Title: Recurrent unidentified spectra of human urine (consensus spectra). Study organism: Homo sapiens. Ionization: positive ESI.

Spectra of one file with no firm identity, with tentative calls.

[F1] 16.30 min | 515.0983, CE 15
• 86.0216/3
• 116.9498/5
• 216.0865/3
• 238.1965/4
• 249.1242/3
• 268.8949/5
• 356.3759/5
• 417.0709/5
• 455.1032/8
• 469.0927/60 <C27H17O8+ (loss of CH2O2)>
• 487.1037/100 <C27H19O9+ (loss of CO)>
• 510.1217/5
Annotation: Ion formula probably C28H19O10+. This scan alone may not settle the call. Confidence 0.70.

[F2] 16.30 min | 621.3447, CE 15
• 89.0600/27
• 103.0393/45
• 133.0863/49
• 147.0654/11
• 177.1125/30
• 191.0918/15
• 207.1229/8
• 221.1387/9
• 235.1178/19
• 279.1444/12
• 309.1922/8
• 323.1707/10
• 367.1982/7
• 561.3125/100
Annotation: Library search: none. Ranked ion formulas (unconfirmed): C25H53N2O15+ 0.12. Small ions: 147.0654 C6H11O4+, 133.0863 C6H13O3+, 103.0393 C4H7O3+, 89.0600 C4H9O2+.

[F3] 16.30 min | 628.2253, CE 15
• 148.1629/6
• 163.1945/6
• 200.1780/6
• 246.2524/6
• 264.9487/6
• 276.1600/60 <C16H22NO3+>
• 340.1041/6 <C15H18NO8+>
• 452.1916/100 <C22H30NO9+>
• 452.2259/9
• 465.6526/6
• 473.5290/6
• 502.9272/6
• 551.0081/6
• 628.2167/10
Annotation: Composition C28H38NO15+; not identified further. This scan alone may not settle the call. Confidence 0.94.
